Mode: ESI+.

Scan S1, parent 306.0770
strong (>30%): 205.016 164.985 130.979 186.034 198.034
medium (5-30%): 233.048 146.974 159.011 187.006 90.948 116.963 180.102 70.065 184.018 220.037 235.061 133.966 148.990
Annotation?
Small ions: 70.065 C4H8N+. Formula: undetermined. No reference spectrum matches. RT = 3.3 min

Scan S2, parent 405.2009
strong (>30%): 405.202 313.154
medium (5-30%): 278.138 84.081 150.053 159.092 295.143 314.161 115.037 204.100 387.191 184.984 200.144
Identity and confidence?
Small ions: 159.092 C10H11N2+, 84.081 C5H10N+. Formula: undetermined. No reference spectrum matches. RT = 3.6 min

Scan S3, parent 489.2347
strong (>30%): 84.081 [C5H10N+] 72.081 [C4H10N+] 89.107 [C4H13N2+] 220.098 [C12H14NO3+]
medium (5-30%): 353.219 [C17H29N4O4+] 183.150 [C10H19N2O+] 211.145 [C11H19N2O2+] 70.065 [C4H8N+] 166.054 489.232 [precursor] 279.136
weak (<5%): 401.137 129.102 217.203 402.129 419.225 295.194 275.887
Identity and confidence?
[M+H]+ of C24H32N4O7, probably Cepaciachelin, NCCCCNC(=O)C(CCCCNC(=O)c1cccc(O)c1O)NC(=O)c1cccc(O)c1O. Class: Benzene and substituted derivatives. (p = 0.72). RT = 3.5 min.
Possible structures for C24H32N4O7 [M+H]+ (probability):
- 0.72 Cepaciachelin, NCCCCNC(=O)C(CCCCNC(=O)c1cccc(O)c1O)NC(=O)c1cccc(O)c1O
- 0.28 none of these

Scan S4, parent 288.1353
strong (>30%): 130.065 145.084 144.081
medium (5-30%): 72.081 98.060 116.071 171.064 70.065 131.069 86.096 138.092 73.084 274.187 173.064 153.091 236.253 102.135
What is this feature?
Tentative formulas, best first: C15H18N3O3+ (82% of fragment height). Top candidate: [M+H]+ of C15H17N3O3. Under C15H18N3O3+: fragments: 153.091 C9H13O2+, 144.081 C10H10N+, 138.092 C8H12NO+, 130.065 C9H8N+, 116.071 C5H10NO2+, 98.060 C5H8NO+, 86.096 C5H12N+, 72.081 C4H10N+, 70.065 C4H8N+. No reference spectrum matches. RT = 3.4 min

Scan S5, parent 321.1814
strong (>30%): 187.124 [C12H15N2+] 70.065 [C4H8N+]
medium (5-30%): 321.182 [precursor] 71.068 69.033 [C4H5O+] 127.086 [C6H11N2O+] 128.091 84.081 [C5H10N+] 98.975 137.023 [C7H5O3+] 208.099 161.059 [C10H9O2+] 99.044 [C5H7O2+]
weak (<5%): 122.071 160.871
Identity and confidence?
Ion formula probably C17H25N2O4+. (p = 0.67). RT = 3.3 min

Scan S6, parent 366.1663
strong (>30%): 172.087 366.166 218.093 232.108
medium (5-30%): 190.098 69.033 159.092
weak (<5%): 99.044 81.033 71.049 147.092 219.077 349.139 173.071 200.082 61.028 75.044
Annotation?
Tentative formulas, best first: C17H24N3O6+ (100% of fragment height). Top candidate: [M+H]+ of C17H23N3O6. Under C17H24N3O6+: fragments: 232.108 C12H14N3O2+, 218.093 C11H12N3O2+, 190.098 C10H12N3O+, 172.087 C10H10N3+, 159.092 C10H11N2+, 147.092 C9H11N2+, 99.044 C5H7O2+, 81.033 C5H5O+, 71.049 C4H7O+, 69.033 C4H5O+. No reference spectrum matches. RT = 3.3 min

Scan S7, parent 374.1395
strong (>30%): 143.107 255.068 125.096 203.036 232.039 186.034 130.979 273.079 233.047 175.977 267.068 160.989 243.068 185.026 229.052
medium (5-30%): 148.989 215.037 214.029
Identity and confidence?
Probably not a sample metabolite as such: iron adduct ion, FeC16H30O6+. (p = 0.81). RT = 3.3 min

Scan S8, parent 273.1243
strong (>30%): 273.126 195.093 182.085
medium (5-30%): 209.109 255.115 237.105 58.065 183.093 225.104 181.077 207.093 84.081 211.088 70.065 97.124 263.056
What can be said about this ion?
Small ions: 84.081 C5H10N+, 70.065 C4H8N+, 58.065 C3H8N+. Formula: undetermined. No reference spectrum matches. RT = 3.2 min

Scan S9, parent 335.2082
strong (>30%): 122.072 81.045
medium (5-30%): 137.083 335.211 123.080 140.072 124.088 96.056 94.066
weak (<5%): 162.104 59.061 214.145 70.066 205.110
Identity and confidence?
Small ions: 94.066 C6H8N+, 81.045 C4H5N2+. Tentative formulas, best first: C17H27N4O3+ (80% of fragment height). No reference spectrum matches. RT = 3.2 min

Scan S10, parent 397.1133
strong (>30%): 70.065 [C4H8N+]
medium (5-30%): 229.155 183.149 265.070 266.114
weak (<5%): 307.081 397.113 [precursor] 351.203 183.076 155.031
Which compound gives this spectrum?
Ion C17H18N4NaO6+, likely [M+Na]+ of C17H18N4O6; structure open. Another ion of the same compound would help confirm this. (p = 0.88). RT = 3.5 min

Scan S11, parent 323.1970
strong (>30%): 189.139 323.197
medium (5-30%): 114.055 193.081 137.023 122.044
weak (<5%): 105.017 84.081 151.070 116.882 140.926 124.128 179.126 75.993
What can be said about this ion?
Small ions: 114.055 C5H8NO2+. Tentative formulas, best first: C17H27N2O4+ (51% of fragment height). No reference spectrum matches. RT = 3.5 min

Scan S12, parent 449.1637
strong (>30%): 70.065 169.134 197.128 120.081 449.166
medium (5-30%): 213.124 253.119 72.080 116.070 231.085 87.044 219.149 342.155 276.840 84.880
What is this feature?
Small ions: 169.134 C9H17N2O+, 120.081 C8H10N+, 116.070 C5H10NO2+, 87.044 C4H7O2+, 72.080 C4H10N+, 70.065 C4H8N+. Tentative formulas, best first: C15H25N6O10+ (92% of fragment height). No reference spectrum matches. RT = 3.3 min

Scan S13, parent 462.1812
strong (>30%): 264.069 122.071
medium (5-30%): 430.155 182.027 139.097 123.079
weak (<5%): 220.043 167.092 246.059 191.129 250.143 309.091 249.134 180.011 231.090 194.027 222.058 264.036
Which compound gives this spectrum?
Neutral losses: CH4O to 430.155. Small ions: 139.097 C6H11N4+, 122.071 C6H8N3+. Tentative formulas, best first: C21H28N5O5S+ (97% of fragment height). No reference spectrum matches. RT = 3.3 min

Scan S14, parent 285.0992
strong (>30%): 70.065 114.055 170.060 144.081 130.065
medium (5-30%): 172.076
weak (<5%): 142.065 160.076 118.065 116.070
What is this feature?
Tentative formulas, best first: C14H13N4O3+ (100% of fragment height). Top candidate: [M+H]+ of C14H12N4O3. Under C14H13N4O3+: peaks explained: 172.076 C11H10NO+, 170.060 C11H8NO+, 144.081 C10H10N+, 130.065 C9H8N+, 114.055 C5H8NO2+, 70.065 C4H8N+. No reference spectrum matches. RT = 3.5 min

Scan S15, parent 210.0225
strong (>30%): 164.017 [C8H6NOS+] 192.012 [C9H6NO2S+]
medium (5-30%): 210.023 [precursor] 55.934 150.055 [C8H8NO2+] 164.071 70.958 122.060 [C7H8NO+] 136.022 [C7H6NS+] 88.968 [C2HO2S+] 94.065 [C6H8N+]
weak (<5%): 90.948 168.065 163.977 70.065 145.964 72.937 128.952
What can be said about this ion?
Ion C9H8NO3S+, likely [M+H]+ of C9H7NO3S; structure open. (p = 0.78). RT = 3.4 min

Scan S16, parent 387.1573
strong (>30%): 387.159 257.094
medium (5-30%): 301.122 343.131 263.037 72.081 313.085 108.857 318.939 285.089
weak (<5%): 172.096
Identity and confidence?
Small ions: 72.081 C4H10N+. Formula: undetermined. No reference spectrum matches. RT = 3.3 min

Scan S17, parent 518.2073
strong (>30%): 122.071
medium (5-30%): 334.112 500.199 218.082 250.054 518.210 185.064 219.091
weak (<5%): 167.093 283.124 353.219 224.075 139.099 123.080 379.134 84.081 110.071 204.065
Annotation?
Formula: undetermined. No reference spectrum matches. RT = 3.6 min

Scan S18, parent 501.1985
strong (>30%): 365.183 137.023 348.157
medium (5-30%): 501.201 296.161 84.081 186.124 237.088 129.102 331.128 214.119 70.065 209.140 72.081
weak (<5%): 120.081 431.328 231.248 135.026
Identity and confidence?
Ion C24H29N4O8+, likely [M+H]+ of C24H28N4O8; structure open. RT = 3.4 min

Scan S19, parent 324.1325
strong (>30%): 227.079 [C11H12N2NaO2+] 138.052 [C5H9NNaO2+]
medium (5-30%): 324.133 [precursor] 111.055 [C5H7N2O+] 210.053 [C11H9NNaO2+] 260.111 121.084 182.057 [C10H9NNaO+] 120.081 [C8H10N+] 96.005 [C2H3NNaO2+] 112.059
weak (<5%): 70.065 [C4H8N+] 181.074 [C10H10N2Na+] 84.080 [C5H10N+] 84.044 [C4H6NO+] 103.054 [C8H7+] 102.037 131.049
What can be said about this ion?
[M+Na]+ of C16H19N3O3; a weak lead is prolyltryptophan, O=C(O)C(Cc1c[nH]c2ccccc12)NC(=O)C1CCCN1 or something close to it. (p = 0.54). RT = 3.6 min.
Possible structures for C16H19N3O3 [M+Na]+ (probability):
- 0.54 prolyltryptophan, O=C(O)C(Cc1c[nH]c2ccccc12)NC(=O)C1CCCN1
- 0.46 none of these

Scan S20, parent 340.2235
strong (>30%): 140.143 [C9H18N+] 227.139 [C11H19N2O3+] 197.165 [C11H21N2O+] 84.081 [C5H10N+] 116.070 [C5H10NO2+]
medium (5-30%): 225.160 [C12H21N2O2+] 70.065 [C4H8N+] 141.102 [C7H13N2O+] 86.096 [C5H12N+] 72.081 [C4H10N+] 181.133 [C10H17N2O+]
weak (<5%): 98.096 81.069 340.223 [precursor] 130.086 100.112 280.188 306.381
Which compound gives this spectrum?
Ion C17H30N3O4+, likely [M+H]+ of C17H29N3O4; structure open. (p = 0.85). RT = 3.6 min

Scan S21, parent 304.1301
strong (>30%): 72.080 [C4H10N+] 188.071 [C11H10NO2+] 99.055 [C4H7N2O+] 88.021 159.058
medium (5-30%): 160.061 [C6H10NO4+] 142.086 [C7H12NO2+] 143.090 103.021 132.047 146.060 [C9H8NO+] 100.058 72.044 [C3H6NO+] 205.097 [C11H13N2O2+] 185.100 133.051 114.037 104.024
Which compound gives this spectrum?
Ion formula probably C15H18N3O4+. (p = 0.57). RT = 3.5 min

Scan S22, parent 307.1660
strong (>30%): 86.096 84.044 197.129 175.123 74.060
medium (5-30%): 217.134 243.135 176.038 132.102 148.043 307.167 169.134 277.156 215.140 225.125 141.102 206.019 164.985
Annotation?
Neutral losses: C5H8O4 to 175.123. Tentative formulas, best first: C16H23N2O4+ (73% of fragment height). Top candidate: [M+H]+ of C16H22N2O4. Under C16H23N2O4+: assigned ions: 243.135 C11H19N2O4+, 217.134 C13H17N2O+, 215.140 C10H19N2O3+, 197.129 C10H17N2O2+, 175.123 C11H15N2+, 169.134 C9H17N2O+, 141.102 C7H13N2O+, 132.102 C6H14NO2+, 86.096 C5H12N+, 84.044 C4H6NO+, 74.060 C3H8NO+. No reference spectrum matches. RT = 3.3 min

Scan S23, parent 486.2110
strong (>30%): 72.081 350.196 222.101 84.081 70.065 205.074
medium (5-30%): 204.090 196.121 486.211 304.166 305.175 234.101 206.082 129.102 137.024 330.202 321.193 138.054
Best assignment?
Small ions: 129.102 C6H13N2O+, 84.081 C5H10N+, 72.081 C4H10N+, 70.065 C4H8N+. Formula: undetermined. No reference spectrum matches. RT = 3.6 min

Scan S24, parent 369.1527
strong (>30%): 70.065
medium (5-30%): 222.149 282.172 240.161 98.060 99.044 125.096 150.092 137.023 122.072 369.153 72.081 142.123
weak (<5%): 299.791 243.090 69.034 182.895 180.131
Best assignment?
Small ions: 150.092 C9H12NO+, 142.123 C8H16NO+, 125.096 C8H13O+, 99.044 C5H7O2+, 98.060 C5H8NO+, 72.081 C4H10N+, 70.065 C4H8N+. Formula: undetermined. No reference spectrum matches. RT = 3.6 min

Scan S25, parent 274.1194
strong (>30%): 214.098 274.120 [precursor] 171.092 [C11H11N2+] 186.103 [C11H12N3+] 159.092 [C10H11N2+]
medium (5-30%): 260.104 [C13H14N3O3+] 156.068 [C10H8N2+•] 216.115 146.084 232.107 [C12H14N3O2+] 185.096 [C13H13O+] 171.079
weak (<5%): 99.044 [C5H7O2+] 69.033 [C4H5O+]
Identity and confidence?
Ion C14H16N3O3+, likely [M+H]+ of C14H15N3O3; structure open. (p = 0.71). RT = 3.5 min

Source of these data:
Source: Burkholderia
Instrument: Orbitrap ID-X
Medium: M9
Extract: butanol
Method: Orbitrap ID-X LC-MS/MS
Dataset: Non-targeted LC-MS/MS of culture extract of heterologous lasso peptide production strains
